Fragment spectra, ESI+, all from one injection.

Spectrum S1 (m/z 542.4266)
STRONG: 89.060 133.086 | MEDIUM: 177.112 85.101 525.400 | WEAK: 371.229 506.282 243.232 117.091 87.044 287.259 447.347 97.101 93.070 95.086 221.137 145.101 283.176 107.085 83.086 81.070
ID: Tentatively CCCCCCCCCCCOCCOCCOCCOCCOCCOCCOCCOCCO or a related isomer (C27H56O9, [M+NH4]+). It comes off at 636 s.
Structure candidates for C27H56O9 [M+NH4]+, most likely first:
CCCCCCCCCCCOCCOCCOCCOCCOCCOCCOCCOCCO 0.52
not listed 0.48
Fragment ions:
525.400 C27H57O9+ (loss of NH3)
371.229 C16H35O9+
287.259 C17H35O3+
243.232 C15H31O2+
177.112 C8H17O4+
133.086 C6H13O3+
117.091 C6H13O2+
97.101 C7H13+
89.060 C4H9O2+
87.044 C4H7O2+
85.101 C6H13+

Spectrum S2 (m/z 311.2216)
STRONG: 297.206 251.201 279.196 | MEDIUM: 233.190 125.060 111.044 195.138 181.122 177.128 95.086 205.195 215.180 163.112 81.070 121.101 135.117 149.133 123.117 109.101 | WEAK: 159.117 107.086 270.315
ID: Ion C18H31O4+, likely [M+H]+ of C18H30O4; structure open. It comes off at 627 s.
Fragment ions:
297.206 C17H29O4+ (loss of CH2)
279.196 C17H27O3+ (loss of CH4O)
251.201 C16H27O2+ (loss of C2H4O2)
233.190 C16H25O+ (loss of C2H6O3)
215.180 C16H23+ (loss of C2H8O4)
205.195 C15H25+
195.138 C12H19O2+
181.122 C11H17O2+
177.128 C12H17O+
163.112 C11H15O+
159.117 C12H15+
149.133 C11H17+
135.117 C10H15+
125.060 C7H9O2+
123.117 C9H15+
121.101 C9H13+
111.044 C6H7O2+
109.101 C8H13+
107.086 C8H11+
95.086 C7H11+
81.070 C6H9+

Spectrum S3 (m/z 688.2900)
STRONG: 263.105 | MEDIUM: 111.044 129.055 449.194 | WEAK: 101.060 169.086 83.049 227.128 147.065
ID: By mass alone: 169.086 C9H13O3+, 129.055 C6H9O3+, 111.044 C6H7O2+, 101.060 C5H9O2+, 83.049 C5H7O+. It comes off at 636 s.

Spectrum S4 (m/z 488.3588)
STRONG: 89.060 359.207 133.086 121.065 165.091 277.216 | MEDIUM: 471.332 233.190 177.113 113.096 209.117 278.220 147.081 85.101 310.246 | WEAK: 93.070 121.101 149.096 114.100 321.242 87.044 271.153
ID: Likely CC(C)(C)CC(C)(C)c1ccc(OCCOCCOCCOCCOCCOCCO)cc1 (C26H46O7, [M+NH4]+). Likely class: Benzene and substituted derivatives. It comes off at 625 s.
Structure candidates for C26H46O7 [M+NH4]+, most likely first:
CC(C)(C)CC(C)(C)c1ccc(OCCOCCOCCOCCOCCOCCO)cc1 0.76
not listed 0.24
Fragment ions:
471.332 C26H47O7+ (loss of NH3)
359.207 C18H31O7+ from *c1ccc(OCCOCCOCCOCCOCCOCCO)cc1
271.153 C14H23O5+
233.190 C16H25O+ from *CCOc1ccc(C(C)(C)CC(C)(C)C)cc1
209.117 C12H17O3+
165.091 C10H13O2+
149.096 C10H13O+
147.081 C10H11O+
121.101 C9H13+
121.065 C8H9O+
113.096 C7H13O+
93.070 C7H9+
87.044 C4H7O2+
85.101 C6H13+

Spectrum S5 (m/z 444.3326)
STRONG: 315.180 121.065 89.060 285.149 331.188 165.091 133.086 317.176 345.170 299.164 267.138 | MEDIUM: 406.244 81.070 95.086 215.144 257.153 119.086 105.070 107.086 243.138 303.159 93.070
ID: Tentative composition C24H46NO6+. It comes off at 627 s.
Fragment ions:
315.180 C16H27O6+
243.138 C16H19O2+
215.144 C15H19O+
165.091 C10H13O2+
121.065 C8H9O+
119.086 C9H11+
107.086 C8H11+
105.070 C8H9+
95.086 C7H11+
93.070 C7H9+
81.070 C6H9+

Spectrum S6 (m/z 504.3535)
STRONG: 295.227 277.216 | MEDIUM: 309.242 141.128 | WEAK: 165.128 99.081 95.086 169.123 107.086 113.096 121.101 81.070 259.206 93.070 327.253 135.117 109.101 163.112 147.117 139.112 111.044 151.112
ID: Ion C26H50NO8+, likely [M+NH4]+ of C26H46O8; structure open. It comes off at 633 s.
Fragment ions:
327.253 C19H35O4+
309.242 C19H33O3+
295.227 C18H31O3+
277.216 C18H29O2+
259.206 C18H27O+
169.123 C10H17O2+
165.128 C11H17O+
163.112 C11H15O+
151.112 C10H15O+
147.117 C11H15+
141.128 C9H17O+
139.112 C9H15O+
135.117 C10H15+
121.101 C9H13+
113.096 C7H13O+
111.044 C6H7O2+
109.101 C8H13+
107.086 C8H11+
99.081 C6H11O+
95.086 C7H11+
93.070 C7H9+
81.070 C6H9+

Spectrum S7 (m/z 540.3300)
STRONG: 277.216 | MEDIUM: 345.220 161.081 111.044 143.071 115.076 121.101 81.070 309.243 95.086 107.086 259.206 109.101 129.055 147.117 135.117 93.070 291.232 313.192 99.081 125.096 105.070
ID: Candidate ion formulas, none certain: C25H51NO9P+ (score 0.55, explains 96%). The first would be C25H50NO9P as [M+H]+. Under C25H51NO9P+: fragments: 345.220 C18H34O4P+, 309.243 C19H33O3+, 291.232 C19H31O2+, 277.216 C18H29O2+, 259.206 C18H27O+, 161.081 C7H13O4+, 147.117 C11H15+, 143.071 C7H11O3+, 135.117 C10H15+, 129.055 C6H9O3+, 125.096 C8H13O+, 121.101 C9H13+, 115.076 C6H11O2+, 111.044 C6H7O2+, 109.101 C8H13+, 107.086 C8H11+, 105.070 C8H9+, 99.081 C6H11O+, 95.086 C7H11+, 93.070 C7H9+, 81.070 C6H9+. It comes off at 627 s.

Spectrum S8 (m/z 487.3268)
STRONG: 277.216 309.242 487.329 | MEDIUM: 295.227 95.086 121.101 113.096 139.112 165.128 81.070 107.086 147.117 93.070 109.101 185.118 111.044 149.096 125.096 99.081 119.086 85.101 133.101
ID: Ion C26H47O8+, likely [M+H]+ of C26H46O8; structure open. Another ion of the same compound would help confirm this. It comes off at 637 s.
Fragment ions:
487.329 C26H47O8+ precursor
309.242 C19H33O3+
295.227 C18H31O3+
277.216 C18H29O2+
185.118 C10H17O3+
165.128 C11H17O+
149.096 C10H13O+
147.117 C11H15+
139.112 C9H15O+
133.101 C10H13+
125.096 C8H13O+
121.101 C9H13+
119.086 C9H11+
113.096 C7H13O+
111.044 C6H7O2+
109.101 C8H13+
107.086 C8H11+
99.081 C6H11O+
95.086 C7H11+
93.070 C7H9+
85.101 C6H13+
81.070 C6H9+

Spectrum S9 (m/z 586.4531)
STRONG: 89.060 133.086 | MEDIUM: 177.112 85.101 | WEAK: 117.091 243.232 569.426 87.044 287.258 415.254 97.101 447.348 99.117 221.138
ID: Tentatively CCCCCCCCCCCOCCOCCOCCOCCOCCOCCOCCOCCOCCO or a related isomer (C29H60O10, [M+NH4]+). Likely class: Organooxygen compounds. It comes off at 635 s.
Structure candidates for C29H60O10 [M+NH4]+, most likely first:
CCCCCCCCCCCOCCOCCOCCOCCOCCOCCOCCOCCOCCO 0.60
not listed 0.40
Fragment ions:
569.426 C29H61O10+ (loss of NH3)
415.254 C18H39O10+
287.258 C17H35O3+
243.232 C15H31O2+
177.112 C8H17O4+
133.086 C6H13O3+
117.091 C6H13O2+
97.101 C7H13+
89.060 C4H9O2+
87.044 C4H7O2+
85.101 C6H13+

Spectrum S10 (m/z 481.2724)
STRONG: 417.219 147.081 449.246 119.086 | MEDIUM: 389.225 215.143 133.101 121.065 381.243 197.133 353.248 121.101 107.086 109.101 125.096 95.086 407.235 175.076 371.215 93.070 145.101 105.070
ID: Tentative composition C25H41N2O5S+. Another ion of the same compound would help confirm this. It comes off at 639 s.
Fragment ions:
449.246 C24H37N2O4S+ (loss of CH4O)
389.225 C22H33N2O2S+ (loss of C3H8O3)
371.215 C22H31N2OS+
215.143 C15H19O+
197.133 C15H17+
175.076 C11H11O2+
147.081 C10H11O+
145.101 C11H13+
133.101 C10H13+
125.096 C8H13O+
121.101 C9H13+
121.065 C8H9O+
119.086 C9H11+
109.101 C8H13+
107.086 C8H11+
105.070 C8H9+
95.086 C7H11+
93.070 C7H9+

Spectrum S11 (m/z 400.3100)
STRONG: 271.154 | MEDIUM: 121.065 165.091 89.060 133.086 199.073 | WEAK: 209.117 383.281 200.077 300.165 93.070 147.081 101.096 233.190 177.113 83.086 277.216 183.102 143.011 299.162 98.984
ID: By mass alone: 165.091 C10H13O2+, 133.086 C6H13O3+, 121.065 C8H9O+, 101.096 C6H13O+, 93.070 C7H9+, 89.060 C4H9O2+. It comes off at 626 s.

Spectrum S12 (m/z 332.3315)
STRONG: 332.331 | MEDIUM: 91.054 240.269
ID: [M]+ of C23H42N: Benzyl-dimethyl-tetradecylammonium, CCCCCCCCCCCCCC[N+](C)(C)Cc1ccccc1, or an isomer much like it. Likely class: Benzene and substituted derivatives. It comes off at 626 s.
Structure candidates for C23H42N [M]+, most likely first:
Benzyl-dimethyl-tetradecylammonium, CCCCCCCCCCCCCC[N+](C)(C)Cc1ccccc1 0.97
not listed 0.03
Fragment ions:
332.331 C23H42N+ precursor
240.269 C16H34N+ (loss of C7H8)
91.054 C7H7+

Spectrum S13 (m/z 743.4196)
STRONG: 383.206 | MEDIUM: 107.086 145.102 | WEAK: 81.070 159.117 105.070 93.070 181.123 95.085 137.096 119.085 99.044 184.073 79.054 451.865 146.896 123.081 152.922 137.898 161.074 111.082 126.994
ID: Tentatively Tributyl citrate, CCCCOC(=O)CC(O)(CC(=O)OCCCC)C(=O)OCCCC (C18H32O7, [2M+Na]+). Another ion of the same compound would help confirm this. It comes off at 633 s.
Fragment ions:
383.206 C18H32NaO7+
181.123 C11H17O2+
159.117 C12H15+
145.102 C11H13+
137.096 C9H13O+
123.081 C8H11O+
119.085 C9H11+
107.086 C8H11+
105.070 C8H9+
99.044 C5H7O2+
95.085 C7H11+
93.070 C7H9+
81.070 C6H9+
79.054 C6H7+

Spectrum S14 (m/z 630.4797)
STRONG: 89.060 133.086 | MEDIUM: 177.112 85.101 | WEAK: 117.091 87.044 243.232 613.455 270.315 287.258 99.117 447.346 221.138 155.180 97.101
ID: Tentatively CCCCCCCCCCCOCCOCCOCCOCCOCCOCCOCCOCCOCCOCCO or a related isomer (C31H64O11, [M+NH4]+). It comes off at 634 s.
Structure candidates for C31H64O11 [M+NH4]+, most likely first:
CCCCCCCCCCCOCCOCCOCCOCCOCCOCCOCCOCCOCCOCCO 0.58
not listed 0.42
Fragment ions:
613.455 C31H65O11+ (loss of NH3)
287.258 C17H35O3+
270.315 C18H40N+
243.232 C15H31O2+
177.112 C8H17O4+
133.086 C6H13O3+
117.091 C6H13O2+
89.060 C4H9O2+
87.044 C4H7O2+
85.101 C6H13+

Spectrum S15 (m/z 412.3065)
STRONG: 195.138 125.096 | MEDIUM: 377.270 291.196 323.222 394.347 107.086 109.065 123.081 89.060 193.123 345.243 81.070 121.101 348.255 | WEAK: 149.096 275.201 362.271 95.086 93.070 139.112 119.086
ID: Ion C23H42NO5+, likely [M+NH4]+ of C23H38O5; structure open. It comes off at 631 s.
Fragment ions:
377.270 C23H37O4+ (loss of H2O + NH3)
362.271 C22H36NO3+ (loss of CH6O2)
348.255 C21H34NO3+ (loss of C2H8O2)
345.243 C22H33O3+ (loss of CH9NO2)
323.222 C19H31O4+ (loss of C4H11NO)
195.138 C12H19O2+
193.123 C12H17O2+
149.096 C10H13O+
139.112 C9H15O+
125.096 C8H13O+
123.081 C8H11O+
121.101 C9H13+
119.086 C9H11+
109.065 C7H9O+
107.086 C8H11+
95.086 C7H11+
93.070 C7H9+
81.070 C6H9+

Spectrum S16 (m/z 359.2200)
STRONG: 105.070 243.138 145.101 299.200 109.101 81.070 119.086 91.054 | MEDIUM: 95.086 157.101 133.101 131.086 177.091 257.154 143.086 93.070 197.133 107.086 121.101 231.138 171.117 147.117
ID: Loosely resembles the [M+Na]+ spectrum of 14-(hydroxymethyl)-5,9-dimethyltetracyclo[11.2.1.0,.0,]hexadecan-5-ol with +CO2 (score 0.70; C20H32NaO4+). Candidate ion formulas, none certain: C20H32NaO4+ (score 0.14, explains 93%). By mass alone: 171.117 C13H15+, 157.101 C12H13+, 147.117 C11H15+, 145.101 C11H13+, 143.086 C11H11+, 133.101 C10H13+, 131.086 C10H11+, 121.101 C9H13+, 119.086 C9H11+, 109.101 C8H13+, 107.086 C8H11+, 105.070 C8H9+, 95.086 C7H11+, 93.070 C7H9+, 91.054 C7H7+, 81.070 C6H9+. It comes off at 631 s.

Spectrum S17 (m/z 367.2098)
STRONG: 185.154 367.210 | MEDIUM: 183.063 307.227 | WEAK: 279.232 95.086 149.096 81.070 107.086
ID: Ion C18H32NaO6+, likely [M+Na]+ of C18H32O6; structure open. This scan alone may not settle the call. It comes off at 634 s.
Fragment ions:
367.210 C18H32NaO6+ precursor
185.154 C11H21O2+
183.063 C7H12NaO4+

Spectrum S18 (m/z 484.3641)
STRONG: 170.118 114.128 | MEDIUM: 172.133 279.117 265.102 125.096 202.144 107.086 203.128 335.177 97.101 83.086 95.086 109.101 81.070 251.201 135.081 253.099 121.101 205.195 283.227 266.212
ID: Ion C27H50NO6+, likely [M+H]+ of C27H49NO6; structure open. It comes off at 630 s.
Fragment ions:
283.227 C17H31O3+
266.212 C16H28NO2+
251.201 C16H27O2+
205.195 C15H25+
203.128 C10H19O4+
202.144 C10H20NO3+
172.133 C9H18NO2+
170.118 C9H16NO2+
135.081 C9H11O+
125.096 C8H13O+
121.101 C9H13+
114.128 C7H16N+
109.101 C8H13+
107.086 C8H11+
97.101 C7H13+
95.086 C7H11+
83.086 C6H11+
81.070 C6H9+

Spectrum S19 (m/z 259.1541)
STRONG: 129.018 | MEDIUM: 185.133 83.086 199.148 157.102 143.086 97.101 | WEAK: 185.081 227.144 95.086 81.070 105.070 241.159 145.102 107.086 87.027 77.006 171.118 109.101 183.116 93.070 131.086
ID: Ion C13H23O5+, likely [M+H]+ of C13H22O5; structure open. It comes off at 634 s.
Structure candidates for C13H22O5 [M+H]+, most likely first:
dibutyl 2-acetylpropanedioate, CCCCOC(=O)C(C(C)=O)C(=O)OCCCC 0.10
dibutyl 3-oxopentanedioate, CCCCOC(=O)CC(=O)CC(=O)OCCCC 0.04
not listed 0.86
Fragment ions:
185.081 C9H13O4+ (loss of C4H10O)
157.102 C12H13+
145.102 C11H13+
143.086 C11H11+
131.086 C10H11+
129.018 C5H5O4+
109.101 C8H13+
107.086 C8H11+
105.070 C8H9+
97.101 C7H13+
95.086 C7H11+
93.070 C7H9+
83.086 C6H11+
81.070 C6H9+

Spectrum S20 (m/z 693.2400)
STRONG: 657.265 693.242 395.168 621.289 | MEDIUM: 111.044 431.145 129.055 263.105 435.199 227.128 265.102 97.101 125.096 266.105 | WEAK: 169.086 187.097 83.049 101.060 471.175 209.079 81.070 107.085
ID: By mass alone: 169.086 C9H13O3+, 129.055 C6H9O3+, 125.096 C8H13O+, 111.044 C6H7O2+, 107.085 C8H11+, 101.060 C5H9O2+, 97.101 C7H13+, 83.049 C5H7O+, 81.070 C6H9+. It comes off at 635 s.

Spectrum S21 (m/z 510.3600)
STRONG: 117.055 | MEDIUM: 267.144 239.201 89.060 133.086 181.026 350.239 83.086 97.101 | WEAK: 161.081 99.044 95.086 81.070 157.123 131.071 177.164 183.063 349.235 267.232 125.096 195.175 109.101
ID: By mass alone: 161.081 C7H13O4+, 157.123 C9H17O2+, 133.086 C6H13O3+, 131.071 C6H11O3+, 117.055 C5H9O3+, 99.044 C5H7O2+, 97.101 C7H13+, 95.086 C7H11+, 89.060 C4H9O2+, 83.086 C6H11+, 81.070 C6H9+. It comes off at 637 s.

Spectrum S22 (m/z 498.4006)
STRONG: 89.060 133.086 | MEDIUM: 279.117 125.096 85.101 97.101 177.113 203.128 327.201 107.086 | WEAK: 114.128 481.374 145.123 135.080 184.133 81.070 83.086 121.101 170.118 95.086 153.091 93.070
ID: Tentatively CCCCCCCCCCCOCCOCCOCCOCCOCCOCCOCCO or a related isomer (C25H52O8, [M+NH4]+). It comes off at 638 s.
Structure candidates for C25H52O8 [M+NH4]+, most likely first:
CCCCCCCCCCCOCCOCCOCCOCCOCCOCCOCCO 0.27
not listed 0.73
Fragment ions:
481.374 C25H53O8+ (loss of NH3)
327.201 C14H31O8+
203.128 C10H19O4+
184.133 C10H18NO2+
177.113 C8H17O4+
170.118 C9H16NO2+
153.091 C9H13O2+
145.123 C8H17O2+
135.080 C9H11O+
133.086 C6H13O3+
125.096 C8H13O+
121.101 C9H13+
107.086 C8H11+
97.101 C7H13+
95.086 C7H11+
93.070 C7H9+
89.060 C4H9O2+
85.101 C6H13+
83.086 C6H11+
81.070 C6H9+

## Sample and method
Source given for the study: environmental samples
Mass spectrometer: Q Exactive
Extract: solid-phase extraction (PPL)
Setting: coral reef, Moorea
Material: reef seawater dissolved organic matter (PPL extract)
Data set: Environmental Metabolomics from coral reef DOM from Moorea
